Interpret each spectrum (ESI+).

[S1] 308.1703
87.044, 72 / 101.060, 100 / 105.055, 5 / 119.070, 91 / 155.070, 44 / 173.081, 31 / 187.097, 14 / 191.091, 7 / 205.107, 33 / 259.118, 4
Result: By mass alone: 173.081 C8H13O4+, 119.070 C5H11O3+, 101.060 C5H9O2+, 87.044 C4H7O2+. No formula scored well. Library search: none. Elutes at 373 s.

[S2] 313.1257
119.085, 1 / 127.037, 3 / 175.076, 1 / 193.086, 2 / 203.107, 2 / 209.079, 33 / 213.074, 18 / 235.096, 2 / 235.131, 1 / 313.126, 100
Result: No formula scored well. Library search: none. Elutes at 373 s.

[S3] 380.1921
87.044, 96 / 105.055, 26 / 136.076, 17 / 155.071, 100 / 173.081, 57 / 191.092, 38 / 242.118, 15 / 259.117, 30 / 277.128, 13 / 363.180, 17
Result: By mass alone: 173.081 C8H13O4+, 155.071 C8H11O3+, 136.076 C8H10NO+, 105.055 C4H9O3+, 87.044 C4H7O2+. Often a marker: 136.076 (tyrosine immonium); isomers are possible. No formula scored well. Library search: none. Elutes at 373 s.

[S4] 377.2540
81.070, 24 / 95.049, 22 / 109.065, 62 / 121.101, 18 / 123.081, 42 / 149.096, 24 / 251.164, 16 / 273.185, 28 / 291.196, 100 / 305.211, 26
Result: By mass alone: 149.096 C10H13O+, 123.081 C8H11O+, 121.101 C9H13+, 109.065 C7H9O+, 95.049 C6H7O+, 81.070 C6H9+. No formula scored well. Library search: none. Elutes at 373 s.

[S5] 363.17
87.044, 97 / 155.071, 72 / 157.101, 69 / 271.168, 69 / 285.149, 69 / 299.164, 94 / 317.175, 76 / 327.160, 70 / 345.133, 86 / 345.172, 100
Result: Probably not a sample metabolite as such: calcium adduct ion, CaC15H31O7+. (p = 0.62). Elutes at 374 s.

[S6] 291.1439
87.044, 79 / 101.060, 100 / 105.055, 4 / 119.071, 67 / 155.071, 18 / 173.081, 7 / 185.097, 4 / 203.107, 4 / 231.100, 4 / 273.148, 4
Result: By mass alone: 173.081 C8H13O4+, 155.071 C8H11O3+, 119.071 C5H11O3+, 101.060 C5H9O2+, 87.044 C4H7O2+. No formula scored well. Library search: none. Elutes at 374 s.

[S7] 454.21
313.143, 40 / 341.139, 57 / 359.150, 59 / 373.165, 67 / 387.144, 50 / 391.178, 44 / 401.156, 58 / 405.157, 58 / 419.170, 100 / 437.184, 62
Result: No formula scored well. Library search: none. Elutes at 375 s.

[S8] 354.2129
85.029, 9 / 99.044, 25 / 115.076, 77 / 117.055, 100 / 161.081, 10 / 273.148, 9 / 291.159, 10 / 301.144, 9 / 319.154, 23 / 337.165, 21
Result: By mass alone: 161.081 C7H13O4+, 117.055 C5H9O3+, 115.076 C6H11O2+, 99.044 C5H7O2+, 85.029 C4H5O2+. No formula scored well. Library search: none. Elutes at 376 s.

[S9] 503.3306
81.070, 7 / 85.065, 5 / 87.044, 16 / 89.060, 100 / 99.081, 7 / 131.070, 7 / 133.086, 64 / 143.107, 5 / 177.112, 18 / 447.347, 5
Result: By mass alone: 143.107 C8H15O2+, 133.086 C6H13O3+, 131.070 C6H11O3+, 99.081 C6H11O+, 89.060 C4H9O2+, 87.044 C4H7O2+, 85.065 C5H9O+, 81.070 C6H9+. Often a marker: 133.086 (polyethylene glycol unit), 89.060 (polyethylene glycol unit); isomers are possible. No formula scored well. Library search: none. Elutes at 376 s.

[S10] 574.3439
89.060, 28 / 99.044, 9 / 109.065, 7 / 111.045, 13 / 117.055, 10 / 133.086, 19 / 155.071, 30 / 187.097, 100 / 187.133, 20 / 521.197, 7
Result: By mass alone: 155.071 C8H11O3+, 133.086 C6H13O3+, 117.055 C5H9O3+, 111.045 C6H7O2+, 109.065 C7H9O+, 99.044 C5H7O2+, 89.060 C4H9O2+. Often a marker: 133.086 (polyethylene glycol unit), 89.060 (polyethylene glycol unit); isomers are possible. No formula scored well. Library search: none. Elutes at 377 s.

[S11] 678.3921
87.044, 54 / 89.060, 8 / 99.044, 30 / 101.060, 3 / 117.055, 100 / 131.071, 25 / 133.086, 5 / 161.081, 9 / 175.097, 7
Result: By mass alone: 161.081 C7H13O4+, 131.071 C6H11O3+, 117.055 C5H9O3+, 99.044 C5H7O2+, 89.060 C4H9O2+, 87.044 C4H7O2+. No formula scored well. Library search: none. Elutes at 378 s.

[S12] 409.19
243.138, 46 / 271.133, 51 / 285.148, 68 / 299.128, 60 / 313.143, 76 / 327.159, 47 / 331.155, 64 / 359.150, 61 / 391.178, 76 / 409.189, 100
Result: Probably not a sample metabolite as such: calcium adduct ion, CaC17H36NO5Cl+. (p = 0.80). Elutes at 379 s.

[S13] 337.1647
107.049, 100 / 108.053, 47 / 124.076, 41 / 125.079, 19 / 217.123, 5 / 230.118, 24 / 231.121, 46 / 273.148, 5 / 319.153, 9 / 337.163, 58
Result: By mass alone: 124.076 C7H10NO+, 107.049 C7H7O+. No formula scored well. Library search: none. Elutes at 380 s.

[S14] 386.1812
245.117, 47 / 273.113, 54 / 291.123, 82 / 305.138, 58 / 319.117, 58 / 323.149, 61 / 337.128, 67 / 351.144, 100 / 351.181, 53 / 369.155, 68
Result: No formula scored well. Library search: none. Elutes at 383 s.

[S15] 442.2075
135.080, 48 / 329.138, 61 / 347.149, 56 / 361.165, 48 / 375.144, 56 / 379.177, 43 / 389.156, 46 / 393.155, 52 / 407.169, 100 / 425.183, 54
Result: By mass alone: 135.080 C9H11O+. No formula scored well. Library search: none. Elutes at 384 s.

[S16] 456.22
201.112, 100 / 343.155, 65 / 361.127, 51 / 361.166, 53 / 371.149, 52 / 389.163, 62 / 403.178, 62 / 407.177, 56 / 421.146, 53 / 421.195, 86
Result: No formula scored well. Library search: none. Elutes at 386 s.

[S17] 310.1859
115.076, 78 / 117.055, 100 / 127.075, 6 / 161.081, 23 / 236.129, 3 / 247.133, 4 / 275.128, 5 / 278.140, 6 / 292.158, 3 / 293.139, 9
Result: By mass alone: 161.081 C7H13O4+, 117.055 C5H9O3+, 115.076 C6H11O2+. No formula scored well. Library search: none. Elutes at 386 s.

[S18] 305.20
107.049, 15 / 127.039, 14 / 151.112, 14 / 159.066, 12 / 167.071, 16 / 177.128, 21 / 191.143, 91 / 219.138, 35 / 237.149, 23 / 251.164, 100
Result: No formula scored well. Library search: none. Elutes at 387 s.

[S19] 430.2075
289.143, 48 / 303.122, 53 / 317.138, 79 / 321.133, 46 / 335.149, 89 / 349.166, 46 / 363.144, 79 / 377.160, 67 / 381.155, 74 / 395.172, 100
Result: No formula scored well. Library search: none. Elutes at 388 s.

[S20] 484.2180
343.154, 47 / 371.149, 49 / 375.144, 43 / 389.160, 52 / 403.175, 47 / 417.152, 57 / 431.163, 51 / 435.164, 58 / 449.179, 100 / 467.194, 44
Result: No formula scored well. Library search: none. Elutes at 388 s.

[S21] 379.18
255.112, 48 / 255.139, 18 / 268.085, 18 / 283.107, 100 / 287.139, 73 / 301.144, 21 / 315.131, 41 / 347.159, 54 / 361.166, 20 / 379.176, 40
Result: Likely metal adduct ion. (p = 0.56). Elutes at 389 s.

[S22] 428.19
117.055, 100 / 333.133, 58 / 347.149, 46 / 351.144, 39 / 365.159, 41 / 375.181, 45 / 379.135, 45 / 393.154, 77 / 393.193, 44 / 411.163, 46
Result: By mass alone: 117.055 C5H9O3+. No formula scored well. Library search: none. Elutes at 390 s.

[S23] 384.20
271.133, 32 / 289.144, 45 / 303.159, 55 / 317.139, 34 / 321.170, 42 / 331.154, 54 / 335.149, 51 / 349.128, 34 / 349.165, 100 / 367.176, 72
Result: No formula scored well. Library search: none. Elutes at 390 s.

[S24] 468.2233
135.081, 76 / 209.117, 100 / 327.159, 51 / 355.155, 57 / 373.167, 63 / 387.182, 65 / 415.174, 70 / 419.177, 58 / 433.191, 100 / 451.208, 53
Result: By mass alone: 135.081 C9H11O+. No formula scored well. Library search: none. Elutes at 391 s.

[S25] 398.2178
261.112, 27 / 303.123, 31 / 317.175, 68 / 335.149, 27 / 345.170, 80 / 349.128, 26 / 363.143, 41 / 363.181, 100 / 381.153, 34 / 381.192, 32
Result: No formula scored well. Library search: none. Elutes at 392 s.

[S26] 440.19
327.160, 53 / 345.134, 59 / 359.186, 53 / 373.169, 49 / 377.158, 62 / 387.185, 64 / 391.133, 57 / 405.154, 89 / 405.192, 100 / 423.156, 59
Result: No formula scored well. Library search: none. Elutes at 392 s.

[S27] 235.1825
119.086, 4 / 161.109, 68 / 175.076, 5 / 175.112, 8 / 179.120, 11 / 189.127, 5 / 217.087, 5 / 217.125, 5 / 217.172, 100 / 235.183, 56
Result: No formula scored well. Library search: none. Elutes at 392 s.

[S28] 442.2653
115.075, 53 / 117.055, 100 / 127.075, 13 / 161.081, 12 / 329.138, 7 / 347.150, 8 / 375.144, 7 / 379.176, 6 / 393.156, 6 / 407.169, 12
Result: By mass alone: 161.081 C7H13O4+, 127.075 C7H11O2+, 117.055 C5H9O3+, 115.075 C6H11O2+. No formula scored well. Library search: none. Elutes at 393 s.

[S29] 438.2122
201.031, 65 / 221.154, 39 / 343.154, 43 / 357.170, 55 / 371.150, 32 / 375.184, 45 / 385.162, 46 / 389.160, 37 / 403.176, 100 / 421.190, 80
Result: No formula scored well. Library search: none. Elutes at 394 s.

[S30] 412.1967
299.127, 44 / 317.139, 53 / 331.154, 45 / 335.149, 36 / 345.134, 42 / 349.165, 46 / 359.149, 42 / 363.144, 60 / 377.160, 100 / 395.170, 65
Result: No formula scored well. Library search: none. Elutes at 395 s.

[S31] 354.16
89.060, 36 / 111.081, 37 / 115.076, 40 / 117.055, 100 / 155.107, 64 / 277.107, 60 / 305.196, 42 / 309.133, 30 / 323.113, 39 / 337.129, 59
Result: By mass alone: 155.107 C9H15O2+, 117.055 C5H9O3+, 115.076 C6H11O2+, 111.081 C7H11O+, 89.060 C4H9O2+. Often a marker: 89.060 (polyethylene glycol unit); isomers are possible. No formula scored well. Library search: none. Elutes at 396 s.

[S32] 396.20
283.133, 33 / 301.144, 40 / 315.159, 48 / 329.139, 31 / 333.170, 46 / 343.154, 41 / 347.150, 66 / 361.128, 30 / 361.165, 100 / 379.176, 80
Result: No formula scored well. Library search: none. Elutes at 396 s.

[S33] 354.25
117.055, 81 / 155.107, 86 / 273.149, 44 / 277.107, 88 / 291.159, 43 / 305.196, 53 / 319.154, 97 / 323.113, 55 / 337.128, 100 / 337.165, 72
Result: By mass alone: 117.055 C5H9O3+. No formula scored well. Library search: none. Elutes at 397 s.

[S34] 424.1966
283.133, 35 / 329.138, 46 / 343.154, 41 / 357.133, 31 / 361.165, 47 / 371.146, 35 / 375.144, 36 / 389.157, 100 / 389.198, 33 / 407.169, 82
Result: No formula scored well. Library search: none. Elutes at 399 s.

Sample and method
Source given for the study: environmental samples
Mass spectrometer: Q Exactive
Study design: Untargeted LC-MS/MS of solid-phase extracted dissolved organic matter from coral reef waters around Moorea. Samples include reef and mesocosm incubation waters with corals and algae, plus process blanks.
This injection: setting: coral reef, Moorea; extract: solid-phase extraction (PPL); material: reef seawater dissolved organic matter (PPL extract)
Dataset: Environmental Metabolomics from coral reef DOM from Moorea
